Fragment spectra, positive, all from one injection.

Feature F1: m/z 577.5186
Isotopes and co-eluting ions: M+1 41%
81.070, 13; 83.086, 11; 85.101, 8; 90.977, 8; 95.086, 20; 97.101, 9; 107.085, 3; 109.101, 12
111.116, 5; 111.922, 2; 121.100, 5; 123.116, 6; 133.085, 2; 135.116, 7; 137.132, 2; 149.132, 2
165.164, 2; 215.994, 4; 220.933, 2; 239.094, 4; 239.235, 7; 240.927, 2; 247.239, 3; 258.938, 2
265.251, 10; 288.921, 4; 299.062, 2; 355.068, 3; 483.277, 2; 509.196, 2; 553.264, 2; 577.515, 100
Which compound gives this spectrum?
By mass alone: 109.101 C8H13+, 95.086 C7H11+, 81.070 C6H9+. Tentative formulas, best first: C37H69O4+, score 0.63. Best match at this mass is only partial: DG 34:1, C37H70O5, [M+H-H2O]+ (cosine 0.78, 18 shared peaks). Observed at 6.1 min. Energy setting: 25.

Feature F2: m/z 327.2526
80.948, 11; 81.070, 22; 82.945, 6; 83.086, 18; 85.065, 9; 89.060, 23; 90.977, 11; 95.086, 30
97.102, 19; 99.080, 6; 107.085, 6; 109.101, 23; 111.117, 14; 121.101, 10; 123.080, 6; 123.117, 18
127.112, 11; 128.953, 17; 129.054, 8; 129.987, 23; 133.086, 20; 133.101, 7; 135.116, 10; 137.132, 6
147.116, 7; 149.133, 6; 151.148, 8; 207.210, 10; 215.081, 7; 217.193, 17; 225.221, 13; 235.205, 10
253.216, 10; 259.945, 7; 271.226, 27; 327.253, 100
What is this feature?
A weak lead: MG 16:2, C19H34O4, [M+H]+. Observed at 6.2 min. Energy setting: 25.

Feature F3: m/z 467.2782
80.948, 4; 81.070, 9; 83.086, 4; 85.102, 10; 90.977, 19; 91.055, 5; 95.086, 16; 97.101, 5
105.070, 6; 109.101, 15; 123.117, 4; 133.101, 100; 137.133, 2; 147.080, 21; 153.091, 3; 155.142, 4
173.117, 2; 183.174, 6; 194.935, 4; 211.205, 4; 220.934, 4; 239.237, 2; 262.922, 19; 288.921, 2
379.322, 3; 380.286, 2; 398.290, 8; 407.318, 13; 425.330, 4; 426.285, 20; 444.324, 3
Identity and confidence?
By mass alone: 147.080 C10H11O+, 133.101 C10H13+, 95.086 C7H11+. Tentative formulas, best first: C29H39O5+, score 0.73. The spectrum may be mixed. Observed at 6.2 min. Energy setting: 25.

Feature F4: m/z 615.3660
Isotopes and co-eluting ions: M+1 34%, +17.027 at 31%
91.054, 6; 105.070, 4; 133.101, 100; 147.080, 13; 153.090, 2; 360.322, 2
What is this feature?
By mass alone: 147.080 C10H11O+, 133.101 C10H13+, 91.054 C7H7+. Observed at 6.2 min. Energy setting: 25.

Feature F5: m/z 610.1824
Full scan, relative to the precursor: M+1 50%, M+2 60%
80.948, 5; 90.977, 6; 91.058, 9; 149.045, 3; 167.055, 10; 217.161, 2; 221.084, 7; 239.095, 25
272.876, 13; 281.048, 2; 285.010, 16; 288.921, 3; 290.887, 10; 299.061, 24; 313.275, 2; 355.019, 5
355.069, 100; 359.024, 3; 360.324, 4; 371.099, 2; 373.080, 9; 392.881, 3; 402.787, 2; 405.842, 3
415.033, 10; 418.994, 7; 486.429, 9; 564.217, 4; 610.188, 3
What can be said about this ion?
Reads as siloxane background ion. Observed at 6.2 min. Energy setting: 25.

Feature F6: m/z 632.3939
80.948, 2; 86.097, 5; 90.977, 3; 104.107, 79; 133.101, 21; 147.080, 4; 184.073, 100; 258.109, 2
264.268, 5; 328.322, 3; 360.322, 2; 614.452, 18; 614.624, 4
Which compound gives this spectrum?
By mass alone: 133.101 C10H13+, 104.107 C5H14NO+. Often a marker: 104.107 (choline); isomers are possible. Observed at 6.2 min. Energy setting: 25.

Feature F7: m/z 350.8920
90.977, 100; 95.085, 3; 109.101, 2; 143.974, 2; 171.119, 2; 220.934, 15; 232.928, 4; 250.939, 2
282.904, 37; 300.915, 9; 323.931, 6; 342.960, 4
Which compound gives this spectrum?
Reads as inorganic or metal-containing ion. Observed at 6.2 min. Energy setting: 25.

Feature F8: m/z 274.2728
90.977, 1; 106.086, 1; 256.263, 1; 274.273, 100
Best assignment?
Mass differences fit H2O to 256.263. Tentative composition C16H36NO2+. Observed at 6.2 min. Energy setting: 25.
Candidates for C16H32O2 [M+NH4]+, with the chance of each: 0.27 Palmitic acid, CCCCCCCCCCCCCCCC(=O)O | 0.73 other

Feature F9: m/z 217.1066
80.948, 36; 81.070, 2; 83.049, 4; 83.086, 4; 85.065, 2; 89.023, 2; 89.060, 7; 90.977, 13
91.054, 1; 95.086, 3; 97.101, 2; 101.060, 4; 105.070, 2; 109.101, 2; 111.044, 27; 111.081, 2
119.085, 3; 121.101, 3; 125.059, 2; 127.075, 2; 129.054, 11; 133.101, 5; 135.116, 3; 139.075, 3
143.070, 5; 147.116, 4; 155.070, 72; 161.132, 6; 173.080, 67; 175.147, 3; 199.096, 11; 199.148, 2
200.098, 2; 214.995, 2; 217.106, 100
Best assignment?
Mass differences fit H2O to 199.096. Likely formula C10H16O5 ([M+H]+, ion C10H17O5+). Observed at 6.3 min. Energy setting: 25.
Candidates, with the chance of each: 0.29 Lactone G (AA-DEG), O=C1CCCCC(=O)OCCOCCO1 as [M+H]+ | 0.05 bis(2-hydroxyethyl) hexanedioate, O=C(CCCCC(=O)OCCO)OCCO as [M+H-H2O]+ | 0.66 other

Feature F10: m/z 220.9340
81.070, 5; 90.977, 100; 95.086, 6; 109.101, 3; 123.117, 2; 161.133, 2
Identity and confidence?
No annotation. Observed at 6.3 min. Energy setting: 25.

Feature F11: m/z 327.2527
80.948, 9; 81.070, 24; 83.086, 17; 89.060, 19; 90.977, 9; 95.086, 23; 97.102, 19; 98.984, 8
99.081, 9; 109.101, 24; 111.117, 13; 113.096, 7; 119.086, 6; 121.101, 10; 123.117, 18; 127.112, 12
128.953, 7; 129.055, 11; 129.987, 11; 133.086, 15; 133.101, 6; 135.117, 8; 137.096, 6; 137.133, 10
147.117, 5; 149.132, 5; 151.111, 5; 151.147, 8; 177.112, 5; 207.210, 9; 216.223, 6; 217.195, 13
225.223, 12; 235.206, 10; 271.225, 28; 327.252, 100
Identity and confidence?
Ion formula C19H35O4+; adduct and structure open. Observed at 6.3 min. Energy setting: 25.

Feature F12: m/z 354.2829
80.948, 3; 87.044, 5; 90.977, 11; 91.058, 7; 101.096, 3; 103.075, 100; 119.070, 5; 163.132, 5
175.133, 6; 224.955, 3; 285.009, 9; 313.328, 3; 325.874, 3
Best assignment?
Tentative composition C17H40NO6+. Observed at 6.3 min. Energy setting: 25.
Candidates for C17H36O6 [M+NH4]+, with the chance of each: 0.34 CCCCOCCOCCOCOCCOCCOCCCC | 0.66 other

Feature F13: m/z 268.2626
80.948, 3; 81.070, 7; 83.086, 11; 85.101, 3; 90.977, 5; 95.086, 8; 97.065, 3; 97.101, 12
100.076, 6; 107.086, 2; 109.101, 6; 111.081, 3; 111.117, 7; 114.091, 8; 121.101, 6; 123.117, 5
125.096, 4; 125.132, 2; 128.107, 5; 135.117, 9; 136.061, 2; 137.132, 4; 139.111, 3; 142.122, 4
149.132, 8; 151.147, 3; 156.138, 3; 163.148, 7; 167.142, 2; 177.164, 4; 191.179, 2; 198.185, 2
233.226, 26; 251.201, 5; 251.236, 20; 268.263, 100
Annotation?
Mass differences fit NH3 to 251.236, H2O + NH3 to 233.226. A weak lead: FA 17:1 amide, C17H33NO, [M+H]+. Observed at 6.3 min. Energy setting: 25.

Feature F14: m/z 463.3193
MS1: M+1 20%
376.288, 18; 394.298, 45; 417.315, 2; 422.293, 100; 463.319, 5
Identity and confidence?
Tentative formulas, best first: C23H47N2O5S+, score 0.31. Observed at 6.3 min. Energy setting: 25.

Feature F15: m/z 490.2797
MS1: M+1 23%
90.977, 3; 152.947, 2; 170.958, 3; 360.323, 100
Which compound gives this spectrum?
Tentative formulas, best first: C22H45NNaO7S+, score 0.13. Observed at 6.3 min. Energy setting: 25.

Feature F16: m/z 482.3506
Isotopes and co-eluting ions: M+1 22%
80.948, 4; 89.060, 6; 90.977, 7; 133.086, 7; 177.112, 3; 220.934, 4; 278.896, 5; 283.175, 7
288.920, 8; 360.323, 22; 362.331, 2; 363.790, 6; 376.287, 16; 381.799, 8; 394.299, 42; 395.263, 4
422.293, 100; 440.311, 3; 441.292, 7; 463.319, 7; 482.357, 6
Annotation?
By mass alone: 133.086 C6H13O3+, 89.060 C4H9O2+. Observed at 6.3 min. Energy setting: 25.

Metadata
Organism or sample type: Homo sapiens
Mass spectrometer: ABI Sciex 6600 TripleTOF
Material: Cultured cells
Strain: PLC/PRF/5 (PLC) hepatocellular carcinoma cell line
Genotype: wild type
Sample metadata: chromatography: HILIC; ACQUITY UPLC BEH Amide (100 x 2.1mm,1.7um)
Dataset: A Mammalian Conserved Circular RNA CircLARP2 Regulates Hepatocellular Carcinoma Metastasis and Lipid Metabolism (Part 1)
